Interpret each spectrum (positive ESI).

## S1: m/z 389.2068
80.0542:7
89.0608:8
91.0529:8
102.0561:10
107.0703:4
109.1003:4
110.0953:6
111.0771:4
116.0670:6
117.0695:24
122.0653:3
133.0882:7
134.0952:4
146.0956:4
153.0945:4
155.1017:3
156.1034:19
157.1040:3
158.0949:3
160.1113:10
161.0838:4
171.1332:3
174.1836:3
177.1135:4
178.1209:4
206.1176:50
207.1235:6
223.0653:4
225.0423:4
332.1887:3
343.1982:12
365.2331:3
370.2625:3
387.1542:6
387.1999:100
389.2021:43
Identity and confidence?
Ion formula C21H29N2O5+; adduct and structure open. A better scan would help confirm this. RT 163 s.

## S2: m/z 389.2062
86.0948:9
89.0605:38
91.0554:16
102.0539:25 (C4H8NO2+)
107.0708:10 (C4H11O3+)
110.0925:10
115.0550:10 (C9H7+)
117.0690:26 (C9H9+)
118.0712:9
124.0812:10
126.0915:8 (C7H12NO+)
130.0599:6
133.0860:16
138.0931:5
145.0982:8
148.0553:6
156.1013:62 (C8H14NO2+)
157.1024:6
160.0458:6
160.0855:6
160.1093:30
177.1088:9
184.0840:6
195.0873:5
200.1259:5
206.1180:100 (C12H16NO2+)
237.0937:5
243.1051:5
265.0955:6
296.2447:8
340.1444:8
342.1701:6 (C20H24NO4+ (loss of CH5NO))
343.2021:17 (C20H27N2O3+ (loss of CH2O2))
353.2038:6
387.2355:25
389.2049:68 (C21H29N2O5+ precursor)
Which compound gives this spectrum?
Tentatively CC(NC(CCc1ccccc1)C(=O)O)C(=O)N1C(C(=O)O)CC2CCCC21 or a related isomer (C21H28N2O5, [M+H]+). Class: Carboxylic acids and derivatives. RT 160 s.
Structure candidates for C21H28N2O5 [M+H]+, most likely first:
  CC(NC(CCc1ccccc1)C(=O)O)C(=O)N1C(C(=O)O)CC2CCCC21, p=67%
  zabiciprilat, CC(NC(CCc1ccccc1)C(=O)O)C(=O)N1C2CCC(CC2)C1C(=O)O, p=11%
  something else, p=22%

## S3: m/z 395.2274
80.0546:14
81.0704:11 (C6H9+)
89.0591:93 (C4H9O2+)
90.0617:8
116.0774:6
122.0627:6
124.0797:17
130.0450:8
131.0751:6
133.0861:100 (C6H13O3+)
134.0907:15
144.0771:39
146.0621:8
148.0427:6
149.1324:6 (C11H17+)
151.1076:13
155.0972:11
162.0470:6
166.0911:30
169.1137:7
173.0774:10
177.1093:36
182.0447:6
188.1006:6
201.1132:9
211.1055:7
217.1079:8 (C10H17O5+)
221.1392:16 (C10H21O5+)
226.1086:6
243.1626:6
271.1172:8
298.1264:7
335.2053:6 (C16H31O7+ (loss of C2H4O2))
338.3466:6
376.1710:7
393.2130:11
What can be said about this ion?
Tentative composition C18H35O9+. A better scan would help confirm this. RT 155 s.

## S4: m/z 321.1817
83.0852:10 (C6H11+)
108.0810:16 (C7H10N+)
109.0850:6
119.0829:3
120.0833:3
122.0944:3
125.0728:4
126.0920:32 (C7H12NO+)
130.0664:3
132.0799:6 (C9H10N+)
134.0946:4
136.0759:39 (C8H10NO+)
145.0764:3
150.0914:50 (C9H12NO+)
166.0862:4 (C9H12NO2+)
168.1022:100 (C9H14NO2+)
169.1053:8
178.0862:45 (C10H12NO2+)
193.1064:3
196.0982:39
215.1284:4 (C11H19O4+)
233.1662:5
261.1575:10 (C15H21N2O2+ (loss of C2H4O2))
265.1607:3
275.1736:28 (C16H23N2O2+ (loss of CH2O2))
276.1835:8
284.1968:4
285.1594:5 (C17H21N2O2+ (loss of 2 H2O))
288.1386:3
293.1874:23
294.1919:6
302.1183:3
303.1729:56
304.1645:3
319.1891:3
321.1837:37 (C17H25N2O4+ precursor)
What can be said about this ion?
Ion C17H25N2O4+, likely [M+H]+ of C17H24N2O4; structure open. RT 163 s.

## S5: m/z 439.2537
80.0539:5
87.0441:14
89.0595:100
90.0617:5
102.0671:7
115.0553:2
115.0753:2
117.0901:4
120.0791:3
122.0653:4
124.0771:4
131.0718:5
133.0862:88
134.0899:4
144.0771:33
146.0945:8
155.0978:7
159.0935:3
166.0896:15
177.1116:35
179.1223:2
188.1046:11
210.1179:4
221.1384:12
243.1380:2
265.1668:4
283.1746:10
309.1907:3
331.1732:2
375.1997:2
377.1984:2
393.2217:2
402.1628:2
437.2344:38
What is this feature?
Tentative formulas, best first: C20H39O10+ (score 0.51, explains 75%). The first would be C20H38O10 as [M+H]+. Under C20H39O10+: fragments: 283.1746 C12H27O7+, 221.1384 C10H21O5+, 177.1116 C8H17O4+, 133.0862 C6H13O3+, 89.0595 C4H9O2+, 87.0441 C4H7O2+. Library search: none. RT 156 s.

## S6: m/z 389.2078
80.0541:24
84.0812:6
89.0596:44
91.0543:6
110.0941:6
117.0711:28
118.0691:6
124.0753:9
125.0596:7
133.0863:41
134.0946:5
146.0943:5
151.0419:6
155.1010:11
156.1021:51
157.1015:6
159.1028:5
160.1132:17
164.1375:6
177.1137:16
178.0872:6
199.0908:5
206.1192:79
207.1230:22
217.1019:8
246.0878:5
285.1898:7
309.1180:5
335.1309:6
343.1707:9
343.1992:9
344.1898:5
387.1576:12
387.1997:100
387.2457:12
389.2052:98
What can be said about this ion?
Ion formula C21H29N2O5+; adduct and structure open. A better scan would help confirm this. RT 162 s.

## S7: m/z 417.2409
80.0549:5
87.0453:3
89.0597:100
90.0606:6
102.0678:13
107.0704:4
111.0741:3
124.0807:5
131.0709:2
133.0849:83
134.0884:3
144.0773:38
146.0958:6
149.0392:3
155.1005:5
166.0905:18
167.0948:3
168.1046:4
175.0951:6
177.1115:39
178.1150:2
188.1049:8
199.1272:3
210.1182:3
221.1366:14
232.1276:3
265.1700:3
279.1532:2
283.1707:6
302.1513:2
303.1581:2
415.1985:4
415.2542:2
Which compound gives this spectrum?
Reads as magnesium adduct ion (MgC13H37N4O9+). RT 155 s.

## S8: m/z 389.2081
80.0559:7
89.0598:30
93.0705:5 (C7H9+)
102.0560:12
103.0702:4
104.0342:4 (C3H6NO3+)
110.0950:6
117.0693:41 (C9H9+)
118.0729:4
124.0814:19
131.0674:5
133.0847:19
134.0966:8 (C9H12N+)
141.1301:4
144.0785:12
146.0620:6
152.0699:6 (C8H10NO2+)
156.1021:33 (C8H14NO2+)
160.1124:31 (C11H14N+)
161.0435:4 (C6H9O5+)
161.1131:4
165.0643:5
175.0945:5
185.1255:4
196.1268:4
206.1171:100 (C12H16NO2+)
207.1192:9
225.1231:4 (C11H17N2O3+)
275.1451:6
343.2028:12 (C20H27N2O3+ (loss of CH2O2))
347.0891:5
369.1886:9
381.7331:5
387.1928:12
387.2343:18
389.2059:82 (C21H29N2O5+ precursor)
Which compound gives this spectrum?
Tentatively CC(NC(CCc1ccccc1)C(=O)O)C(=O)N1C(C(=O)O)CC2CCCC21 or a related isomer (C21H28N2O5, [M+H]+). Class: Carboxylic acids and derivatives. RT 161 s.
Structure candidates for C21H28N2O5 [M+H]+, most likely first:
  CC(NC(CCc1ccccc1)C(=O)O)C(=O)N1C(C(=O)O)CC2CCCC21, p=67%
  zabiciprilat, CC(NC(CCc1ccccc1)C(=O)O)C(=O)N1C2CCC(CC2)C1C(=O)O, p=13%
  something else, p=20%

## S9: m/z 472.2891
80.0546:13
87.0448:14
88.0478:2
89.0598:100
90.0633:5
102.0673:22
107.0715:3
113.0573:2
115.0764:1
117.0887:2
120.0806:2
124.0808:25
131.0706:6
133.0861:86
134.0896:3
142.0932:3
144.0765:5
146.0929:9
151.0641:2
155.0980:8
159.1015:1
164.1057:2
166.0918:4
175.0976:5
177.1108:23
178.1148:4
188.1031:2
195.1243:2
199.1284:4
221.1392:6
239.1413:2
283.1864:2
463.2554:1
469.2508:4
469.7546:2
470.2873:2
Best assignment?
Low-mass fragments fit 133.0861 C6H13O3+, 131.0706 C6H11O3+, 89.0598 C4H9O2+, 87.0448 C4H7O2+. Commonly read as 133.0861 (polyethylene glycol unit), 89.0598 (polyethylene glycol unit), though other structures fit. No confident formula. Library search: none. RT 158 s.

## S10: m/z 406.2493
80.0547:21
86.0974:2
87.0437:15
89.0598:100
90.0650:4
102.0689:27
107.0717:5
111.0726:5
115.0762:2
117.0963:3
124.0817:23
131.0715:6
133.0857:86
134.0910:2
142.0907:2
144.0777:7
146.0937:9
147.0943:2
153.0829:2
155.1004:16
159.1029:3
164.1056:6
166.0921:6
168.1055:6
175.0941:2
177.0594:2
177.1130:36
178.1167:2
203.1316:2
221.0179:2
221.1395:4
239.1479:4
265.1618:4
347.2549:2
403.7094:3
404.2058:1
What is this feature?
Low-mass fragments fit 89.0598 C4H9O2+, 87.0437 C4H7O2+. Commonly read as 89.0598 (polyethylene glycol unit), though other structures fit. No confident formula. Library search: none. RT 155 s.

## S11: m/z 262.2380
85.0642:1
88.0751:15 (C4H10NO+)
89.0842:1
102.0922:5 (C5H12NO+)
114.1243:1
120.0779:1
123.0783:1
124.0869:1
125.0949:1
128.0629:1
137.1062:1
141.0728:1
145.9868:1
147.1135:1
149.0681:1
156.1766:5
160.0721:1
165.1379:1
174.1886:1
177.0944:1
189.0756:1
192.1358:1
200.2009:32 (C12H26NO+ from *CCN(CCO)CCCCCCCC)
201.2038:7
202.2086:1
216.1448:1
226.0723:1
244.1921:1
244.2270:1
245.0537:1
245.1690:1
245.2161:1
249.0416:1
262.2373:100 (C14H32NO3+ precursor)
Best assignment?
Likely 2-[2-(2-hydroxyethoxy)ethyl-octylamino]ethanol, CCCCCCCCN(CCO)CCOCCO (C14H31NO3, [M+H]+). RT 165 s.
Structure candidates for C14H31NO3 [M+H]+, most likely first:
  2-[2-(2-hydroxyethoxy)ethyl-octylamino]ethanol, CCCCCCCCN(CCO)CCOCCO, p=71%
  something else, p=29%

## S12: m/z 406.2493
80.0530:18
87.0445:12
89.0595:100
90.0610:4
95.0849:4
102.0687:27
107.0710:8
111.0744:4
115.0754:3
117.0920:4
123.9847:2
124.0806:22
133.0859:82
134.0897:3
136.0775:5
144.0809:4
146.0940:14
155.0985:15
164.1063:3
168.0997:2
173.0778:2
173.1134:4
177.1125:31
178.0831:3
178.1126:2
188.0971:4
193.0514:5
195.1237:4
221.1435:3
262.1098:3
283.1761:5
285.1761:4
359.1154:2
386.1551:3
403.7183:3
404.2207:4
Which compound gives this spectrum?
Low-mass fragments fit 133.0859 C6H13O3+, 107.0710 C4H11O3+, 89.0595 C4H9O2+, 87.0445 C4H7O2+. Commonly read as 133.0859 (polyethylene glycol unit), 89.0595 (polyethylene glycol unit), though other structures fit. No confident formula. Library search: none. RT 156 s.

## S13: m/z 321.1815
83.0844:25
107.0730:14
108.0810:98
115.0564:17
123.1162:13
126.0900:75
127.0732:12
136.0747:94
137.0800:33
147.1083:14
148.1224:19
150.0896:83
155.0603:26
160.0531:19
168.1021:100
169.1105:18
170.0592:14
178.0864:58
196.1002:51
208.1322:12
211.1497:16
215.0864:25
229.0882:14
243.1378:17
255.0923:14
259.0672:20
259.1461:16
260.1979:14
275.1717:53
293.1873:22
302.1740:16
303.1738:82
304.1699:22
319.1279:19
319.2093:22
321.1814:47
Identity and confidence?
Ion C17H25N2O4+, likely [M+H]+ of C17H24N2O4; structure open. RT 164 s.

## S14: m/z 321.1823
83.0840:21
91.0565:7
108.0807:44 (C7H10N+)
124.0762:6 (C7H10NO+)
126.0929:36
132.0805:6 (C9H10N+)
134.0583:15
136.0755:43 (C8H10NO+)
148.0784:37
149.0806:8
150.0908:57 (C9H12NO+)
151.0944:7
166.0867:30 (C9H12NO2+)
167.0934:7
168.1017:100 (C9H14NO2+)
169.1028:12
178.0867:76 (C10H12NO2+)
194.0854:34
194.1139:6
196.0973:41 (C10H14NO3+)
197.0983:19
215.1281:13 (C11H19O4+)
220.1112:9 (C16H14N+)
233.1643:8 (C14H21N2O+ (loss of C3H4O3))
261.1644:15
273.1620:10
275.1758:37 (C16H23N2O2+ (loss of CH2O2))
283.1445:5
292.1731:9
293.1883:20
295.2063:6
301.1530:15
303.1712:68 (C17H23N2O3+ (loss of H2O))
304.1689:7
319.1653:10
321.1835:25 (C17H25N2O4+ precursor)
Best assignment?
Tentative composition C17H25N2O4+. RT 161 s.

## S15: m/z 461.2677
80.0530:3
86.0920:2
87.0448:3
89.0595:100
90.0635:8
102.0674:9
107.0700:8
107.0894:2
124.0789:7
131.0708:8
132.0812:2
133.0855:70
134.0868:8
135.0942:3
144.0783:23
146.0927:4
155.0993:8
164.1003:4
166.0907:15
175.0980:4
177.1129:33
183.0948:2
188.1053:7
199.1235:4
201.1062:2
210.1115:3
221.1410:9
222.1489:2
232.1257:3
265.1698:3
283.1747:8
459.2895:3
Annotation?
Low-mass fragments fit 131.0708 C6H11O3+, 107.0700 C4H11O3+, 89.0595 C4H9O2+. Commonly read as 89.0595 (polyethylene glycol unit), though other structures fit. No confident formula. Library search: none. RT 158 s.

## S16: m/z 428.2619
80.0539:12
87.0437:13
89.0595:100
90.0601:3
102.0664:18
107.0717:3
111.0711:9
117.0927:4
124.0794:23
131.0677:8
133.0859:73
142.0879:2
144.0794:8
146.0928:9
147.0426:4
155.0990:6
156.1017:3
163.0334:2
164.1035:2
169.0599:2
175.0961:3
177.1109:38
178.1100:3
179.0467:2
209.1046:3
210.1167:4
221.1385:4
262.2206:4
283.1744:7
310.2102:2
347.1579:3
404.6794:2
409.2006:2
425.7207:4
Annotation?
Low-mass fragments fit 89.0595 C4H9O2+, 87.0437 C4H7O2+. Commonly read as 89.0595 (polyethylene glycol unit), though other structures fit. No confident formula. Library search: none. RT 157 s.

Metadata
Source: Homo sapiens
Instrument: maXis
Preparation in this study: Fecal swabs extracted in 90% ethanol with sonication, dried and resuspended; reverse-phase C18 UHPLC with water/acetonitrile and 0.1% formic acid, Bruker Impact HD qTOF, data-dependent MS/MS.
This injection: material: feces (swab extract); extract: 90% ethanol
Project: AMG 500 09202016
Tags: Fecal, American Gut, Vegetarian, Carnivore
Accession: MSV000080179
